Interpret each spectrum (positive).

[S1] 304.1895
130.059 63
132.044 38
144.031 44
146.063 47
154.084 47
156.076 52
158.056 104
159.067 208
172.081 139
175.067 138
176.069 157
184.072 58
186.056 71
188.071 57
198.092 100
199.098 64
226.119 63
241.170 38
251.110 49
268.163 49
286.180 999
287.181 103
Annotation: Tentative composition C18H26NO3+. (p = 0.57). Observed at 243 s.
Peak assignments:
176.069: C10H10NO2+ (C8H16O lost)
188.071: C11H10NO2+ (C7H16O lost)
286.180: C18H24NO2+ (H2O lost)

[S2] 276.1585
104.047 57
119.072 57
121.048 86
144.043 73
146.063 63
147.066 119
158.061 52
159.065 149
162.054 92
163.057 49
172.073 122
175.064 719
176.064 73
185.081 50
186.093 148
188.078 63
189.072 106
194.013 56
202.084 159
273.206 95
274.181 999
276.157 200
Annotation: Ion C16H22NO3+, likely [M+H]+ of C16H21NO3; structure open. Some main peaks are unassigned, so the spectrum may be mixed. Observed at 249 s.

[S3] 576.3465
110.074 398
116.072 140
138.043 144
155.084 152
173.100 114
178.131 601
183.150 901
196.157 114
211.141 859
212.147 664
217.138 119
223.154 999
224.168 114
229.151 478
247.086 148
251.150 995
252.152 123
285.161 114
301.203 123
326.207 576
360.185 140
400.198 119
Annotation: Tentative composition C28H46N7O6+. This scan alone may not settle the call. (p = 0.55). Observed at 179 s.
Peak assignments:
116.072: C5H10NO2+
155.084: C12H11+
183.150: C10H19N2O+
211.141: C6H19N4O4+
247.086: C16H11N2O+
360.185: C14H26N5O6+
Chance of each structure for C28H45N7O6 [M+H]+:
CC(C)CC(NC(=O)C1CCCN1C(=O)C(CC(C)C)NC(=O)C(N)Cc1cnc[nH]1)C(=O)N1CCCC1C(=O)O, p=0.07
CC(C)CC(N)C(=O)NC(Cc1cnc[nH]1)C(=O)N1CCCC1C(=O)NC(CC(C)C)C(=O)N1CCCC1C(=O)O (in silico), p=0.03
CCC(C)C(NC(=O)C1CCCN1C(=O)C(NC(=O)C(N)Cc1cnc[nH]1)C(C)CC)C(=O)N1CCCC1C(=O)O (in silico), p=0.03
something else, p=0.87

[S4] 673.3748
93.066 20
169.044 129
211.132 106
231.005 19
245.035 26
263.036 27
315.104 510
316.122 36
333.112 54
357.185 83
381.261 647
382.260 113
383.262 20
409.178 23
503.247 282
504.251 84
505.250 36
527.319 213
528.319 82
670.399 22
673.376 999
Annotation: [M+Na]+ of C32H58O13; a weak lead is Rha-Rha-C10-C10, CCCCCCCC(CC(=O)O)OC(=O)CC(CCCCCCC)OC1OC(C)C(O)C(O)C1OC1OC(C)C(O)C(O)C1O or something close to it. Class: Fatty Acyls. (p = 0.65). Observed at 295 s.
Peak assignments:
527.319: C26H48NaO9+ (C6H10O4 lost)
673.376: C32H58NaO13+ (precursor)
Chance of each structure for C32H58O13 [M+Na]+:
Rha-Rha-C10-C10, CCCCCCCC(CC(=O)O)OC(=O)CC(CCCCCCC)OC1OC(C)C(O)C(O)C1OC1OC(C)C(O)C(O)C1O, p=0.65
CCCCCCCC(CC(=O)O)OC(=O)CC(CCCCCCC)OC1OC(C)C(O)C(OC2OC(C)C(O)C(O)C2O)C1O, p=0.06
CCCCCCCC(CC(=O)O)OC(=O)CC(CCCCCCC)OC1(OC2OC(C)C(O)C(O)C2O)COC(C)C(O)C1O, p=0.05
CCCCCC(C)C(CC(=O)O)OC(=O)CC(OC1OC(C)C(O)C(O)C1OC1OC(C)C(O)C(O)C1O)C(C)CCCCC, p=0.04
something else, p=0.20

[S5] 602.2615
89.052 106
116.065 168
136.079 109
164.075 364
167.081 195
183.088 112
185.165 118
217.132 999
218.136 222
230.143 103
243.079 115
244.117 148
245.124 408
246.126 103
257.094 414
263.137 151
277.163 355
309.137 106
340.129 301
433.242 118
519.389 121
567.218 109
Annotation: Ion C29H40N5O7S+, likely [M+H]+ of C29H39N5O7S; structure open. This scan alone may not settle the call. (p = 0.75). Observed at 179 s.
Peak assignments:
136.079: C5H14NOS+
164.075: C6H14NO2S+
167.081: C8H11N2O2+
185.165: C10H21N2O+
230.143: C9H20N5S+
245.124: C9H17N4O4+
Chance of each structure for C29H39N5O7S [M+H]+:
CSCCC(NC(=O)C1CCC(=O)N1)C(=O)N1CCCC1C(=O)NC(Cc1ccccc1)C(=O)N1CCCC1C(=O)O (in silico), p=0.16
something else, p=0.84

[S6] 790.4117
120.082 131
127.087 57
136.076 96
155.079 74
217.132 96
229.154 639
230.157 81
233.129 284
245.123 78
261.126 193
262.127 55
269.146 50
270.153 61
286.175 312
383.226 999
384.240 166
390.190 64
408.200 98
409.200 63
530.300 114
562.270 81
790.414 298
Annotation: [M+H]+ of C41H55N7O9; probably CCC(C)C(NC(=O)C1CCCN1C(=O)CNC(=O)C1CCCN1C(=O)C(Cc1ccccc1)NC(=O)C1CCCN1C(=O)C(N)Cc1ccc(O)cc1)C(=O)O or a near isomer. (p = 0.71). Observed at 187 s.
Peak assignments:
120.082: C8H10N+
127.087: C6H11N2O+
136.076: C8H10NO+
229.154: C11H21N2O3+
233.129: C13H17N2O2+
261.126: C19H17O+
269.146: C8H21N4O6+
790.414: C41H56N7O9+ (precursor)
Chance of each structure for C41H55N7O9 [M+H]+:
CCC(C)C(NC(=O)C1CCCN1C(=O)CNC(=O)C1CCCN1C(=O)C(Cc1ccccc1)NC(=O)C1CCCN1C(=O)C(N)Cc1ccc(O)cc1)C(=O)O, p=0.71
something else, p=0.29

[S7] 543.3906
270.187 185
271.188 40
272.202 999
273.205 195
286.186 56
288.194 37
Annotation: Tentative composition C36H51N2O2+. (p = 0.82). Observed at 279 s.
Peak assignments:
270.187: C18H24NO+
272.202: C18H26NO+

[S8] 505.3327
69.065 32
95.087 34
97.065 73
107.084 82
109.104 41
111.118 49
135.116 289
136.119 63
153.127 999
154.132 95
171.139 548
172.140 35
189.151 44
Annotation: [M+H]+ of C26H48O9; probably Rha-C10-C10, CCCCCCCC(CC(=O)O)OC(=O)CC(CCCCCCC)OC1OC(C)C(O)C(O)C1O or a near isomer. Class: Fatty Acyls. (p = 0.78). Observed at 308 s.
Peak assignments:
97.065: C6H9O+
107.084: C8H11+
111.118: C8H15+
135.116: C10H15+
153.127: C10H17O+
171.139: C10H19O2+
Chance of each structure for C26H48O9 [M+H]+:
Rha-C10-C10, CCCCCCCC(CC(=O)O)OC(=O)CC(CCCCCCC)OC1OC(C)C(O)C(O)C1O, p=0.78
something else, p=0.22

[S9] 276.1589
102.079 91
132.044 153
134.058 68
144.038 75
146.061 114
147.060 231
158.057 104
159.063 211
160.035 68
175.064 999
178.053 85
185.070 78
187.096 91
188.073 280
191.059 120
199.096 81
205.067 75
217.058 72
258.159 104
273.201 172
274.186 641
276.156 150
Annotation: Tentative composition C16H22NO3+. Some main peaks are unassigned, so the spectrum may be mixed. Observed at 226 s.

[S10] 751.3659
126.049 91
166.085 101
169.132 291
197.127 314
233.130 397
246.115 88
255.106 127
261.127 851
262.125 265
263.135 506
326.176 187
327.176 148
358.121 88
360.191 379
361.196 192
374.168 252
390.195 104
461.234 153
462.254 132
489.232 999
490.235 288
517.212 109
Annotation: [M+H]+ of C38H50N6O10; a weak lead is CC(C)C(NC(=O)C1CCCN1C(=O)C(N)Cc1ccc(O)cc1)C(=O)NC(CCC(=O)O)C(=O)N1CCCC1C(=O)NC(Cc1ccccc1)C(=O)O or something close to it. (p = 0.51). Observed at 171 s.
Peak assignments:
166.085: C9H12NO2+
261.127: C19H17O+
263.135: C9H19N4O5+
326.176: C20H24NO3+
Chance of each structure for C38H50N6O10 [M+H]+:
CC(C)C(NC(=O)C1CCCN1C(=O)C(N)Cc1ccc(O)cc1)C(=O)NC(CCC(=O)O)C(=O)N1CCCC1C(=O)NC(Cc1ccccc1)C(=O)O, p=0.51
CC(C)C(NC(=O)C(N)Cc1ccc(O)cc1)C(=O)N1CCCC1C(=O)NC(CCC(=O)O)C(=O)N1CCCC1C(=O)NC(Cc1ccccc1)C(=O)O, p=0.11
something else, p=0.38

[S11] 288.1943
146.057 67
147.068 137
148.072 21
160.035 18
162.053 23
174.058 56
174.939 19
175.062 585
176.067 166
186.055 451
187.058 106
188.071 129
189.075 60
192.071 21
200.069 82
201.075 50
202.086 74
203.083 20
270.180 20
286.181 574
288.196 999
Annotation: Ion formula C18H26NO2+; adduct and structure open. Observed at 311 s.

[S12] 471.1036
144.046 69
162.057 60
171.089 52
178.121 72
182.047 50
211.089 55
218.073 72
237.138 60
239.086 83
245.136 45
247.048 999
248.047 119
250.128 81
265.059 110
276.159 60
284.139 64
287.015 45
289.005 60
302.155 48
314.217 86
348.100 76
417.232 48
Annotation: Tentative composition C26H16N4NaO4+. This scan alone may not settle the call. (p = 0.84). Observed at 206 s.
Peak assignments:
144.046: C9H6NO+
162.057: C9H8NO2+
239.086: C19H11+

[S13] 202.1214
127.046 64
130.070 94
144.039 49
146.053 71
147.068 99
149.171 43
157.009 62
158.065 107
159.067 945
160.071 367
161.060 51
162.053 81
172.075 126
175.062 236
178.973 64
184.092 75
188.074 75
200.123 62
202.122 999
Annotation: Ion C13H16NO+, likely [M+H]+ of C13H15NO; structure open. Class: Quinolines and derivatives. (p = 0.80). Observed at 173 s.
Peak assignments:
172.075: C11H10NO+ (C2H6 lost)
202.122: C13H16NO+ (precursor)
Chance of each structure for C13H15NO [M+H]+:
2-butyl-1H-quinolin-4-one, CCCCc1cc(=O)c2ccccc2[nH]1, p=0.16
2-(2-methylpropyl)-1H-quinolin-4-one, CC(C)Cc1cc(=O)c2ccccc2[nH]1, p=0.13
something else, p=0.71

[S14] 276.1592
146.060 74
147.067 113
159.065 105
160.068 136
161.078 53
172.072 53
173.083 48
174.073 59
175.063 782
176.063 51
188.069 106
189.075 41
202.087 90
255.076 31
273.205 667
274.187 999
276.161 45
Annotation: Ion C16H22NO3+, likely [M+H]+ of C16H21NO3; structure open. Some main peaks are unassigned, so the spectrum may be mixed. Observed at 275 s.

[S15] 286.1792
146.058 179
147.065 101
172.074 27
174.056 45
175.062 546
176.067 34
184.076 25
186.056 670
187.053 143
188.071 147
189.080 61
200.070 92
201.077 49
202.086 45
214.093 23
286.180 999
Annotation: Probably not a sample metabolite as such: calcium adduct ion, CaC15H29NNa+. (p = 0.79). Observed at 309 s.

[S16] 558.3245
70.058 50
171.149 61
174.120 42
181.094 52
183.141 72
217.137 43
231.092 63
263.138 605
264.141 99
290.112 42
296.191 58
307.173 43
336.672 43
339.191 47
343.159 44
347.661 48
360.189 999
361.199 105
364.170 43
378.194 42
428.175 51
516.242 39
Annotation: [M+H]+ of C29H43N5O6; probably CC(C)C(N)C(=O)NC(C(=O)N1CCCC1C(=O)N1CCCC1C(=O)NC(Cc1ccccc1)C(=O)O)C(C)C or a near isomer. Class: Polypeptides. This scan alone may not settle the call. (p = 0.74). Observed at 172 s.
Peak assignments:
171.149: C9H19N2O+
181.094: C4H13N4O4+
231.092: C16H11N2+
263.138: C14H19N2O3+
296.191: C10H26N5O5+
343.159: C14H23N4O6+
361.199: C21H29O5+ (C8H15N5O lost)
Chance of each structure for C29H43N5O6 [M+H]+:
CC(C)C(N)C(=O)NC(C(=O)N1CCCC1C(=O)N1CCCC1C(=O)NC(Cc1ccccc1)C(=O)O)C(C)C, p=0.74
something else, p=0.26

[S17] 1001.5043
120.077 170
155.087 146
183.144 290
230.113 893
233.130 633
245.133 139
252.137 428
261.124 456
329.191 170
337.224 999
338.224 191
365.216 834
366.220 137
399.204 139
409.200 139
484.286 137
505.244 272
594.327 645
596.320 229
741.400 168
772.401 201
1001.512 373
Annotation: [M+H]+ of C50H68N10O12; a weak lead is CCC(C)C(NC(=O)C1CCCN1C(=O)CNC(=O)C1CCCN1C(=O)C(Cc1ccccc1)NC(=O)C1CCCN1C(=O)C(N)Cc1ccc(O)cc1)C(=O)N1CCCC1C(=O)NC(CC(N)=O)C(=O)O or something close to it. (p = 0.51). Observed at 175 s.
Peak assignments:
120.077: C3H10N3O2+
252.137: C17H18NO+
1001.512: C50H69N10O12+ (precursor)
Chance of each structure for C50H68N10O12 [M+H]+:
CCC(C)C(NC(=O)C1CCCN1C(=O)CNC(=O)C1CCCN1C(=O)C(Cc1ccccc1)NC(=O)C1CCCN1C(=O)C(N)Cc1ccc(O)cc1)C(=O)N1CCCC1C(=O)NC(CC(N)=O)C(=O)O, p=0.30
something else, p=0.70

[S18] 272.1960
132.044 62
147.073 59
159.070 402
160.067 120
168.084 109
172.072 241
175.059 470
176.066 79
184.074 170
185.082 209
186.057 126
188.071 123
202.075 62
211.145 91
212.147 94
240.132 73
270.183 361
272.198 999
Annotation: Probably not a sample metabolite as such: magnesium adduct ion, MgC13H27N3Na+. This scan alone may not settle the call. (p = 0.60). Observed at 293 s.

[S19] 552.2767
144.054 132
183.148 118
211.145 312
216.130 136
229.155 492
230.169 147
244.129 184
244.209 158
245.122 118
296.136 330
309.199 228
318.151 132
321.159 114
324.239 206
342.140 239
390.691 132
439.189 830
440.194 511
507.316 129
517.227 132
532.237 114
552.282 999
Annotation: Tentative composition C27H39N5NaO6+. Another ion of the same compound would help confirm this. (p = 0.64). Observed at 179 s.
Peak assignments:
216.130: C7H19N3NaO3+
552.282: C27H39N5NaO6+ (precursor)

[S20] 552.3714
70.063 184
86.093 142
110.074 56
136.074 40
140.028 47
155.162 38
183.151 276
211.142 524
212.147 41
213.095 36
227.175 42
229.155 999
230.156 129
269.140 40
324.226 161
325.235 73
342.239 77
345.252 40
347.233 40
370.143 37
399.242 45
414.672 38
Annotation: Ion C28H50N5O6+, likely [M+H]+ of C28H49N5O6; structure open. This scan alone may not settle the call. (p = 0.80). Observed at 185 s.
Peak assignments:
70.063: C4H8N+
183.151: C10H19N2O+
227.175: C12H23N2O2+
229.155: C11H21N2O3+
Chance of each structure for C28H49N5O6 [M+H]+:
CCC(C)C(N)C(=O)N1CCCC1C(=O)NC(C(=O)N1CCCC1C(=O)NC(C(=O)O)C(C)CC)C(C)CC (in silico), p=0.11
CC(C)CC(N)C(=O)N1CCCC1C(=O)NC(CC(C)C)C(=O)N1CCCC1C(=O)NC(CC(C)C)C(=O)O, p=0.04
something else, p=0.85

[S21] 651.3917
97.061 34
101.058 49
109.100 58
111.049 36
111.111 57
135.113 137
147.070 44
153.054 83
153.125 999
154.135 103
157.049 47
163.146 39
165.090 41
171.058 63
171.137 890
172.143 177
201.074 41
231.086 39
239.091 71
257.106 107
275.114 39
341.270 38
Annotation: Ion formula C32H59O13+; adduct and structure open. Some main peaks are unassigned, so the spectrum may be mixed. Observed at 293 s.

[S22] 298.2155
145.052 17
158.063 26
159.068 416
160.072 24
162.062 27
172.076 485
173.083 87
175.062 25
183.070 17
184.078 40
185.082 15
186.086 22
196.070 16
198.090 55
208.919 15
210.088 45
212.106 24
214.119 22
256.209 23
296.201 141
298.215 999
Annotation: [M+H]+ of C20H27NO; a weak lead is CCCCCCCCC=CCc1cc(=O)c2ccccc2[nH]1 or something close to it. Class: Quinolines and derivatives. (p = 0.50). Observed at 278 s.
Peak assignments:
172.076: C11H10NO+ (C9H18 lost)
198.090: C13H12NO+ (C7H16 lost)
212.106: C14H14NO+ (C6H14 lost)
256.209: C18H26N+ (C2H2O lost)
298.215: C20H28NO+ (precursor)
Chance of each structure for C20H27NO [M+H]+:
CCCCCCCCC=CCc1cc(=O)c2ccccc2[nH]1, p=0.50
2-[(E)-dec-1-enyl]-1-methylquinolin-4-one, CCCCCCCCC=Cc1cc(=O)c2ccccc2n1C, p=0.06
2-octyl-1-prop-1-enylquinolin-4-one, CC=Cn1c(CCCCCCCC)cc(=O)c2ccccc21, p=0.04
something else, p=0.40

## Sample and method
Source: Pseudomonas aeruginosa
MS platform: microTOF LC
Genotype: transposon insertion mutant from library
Extract: ethyl acetate/methanol
Strain: PA14
Study: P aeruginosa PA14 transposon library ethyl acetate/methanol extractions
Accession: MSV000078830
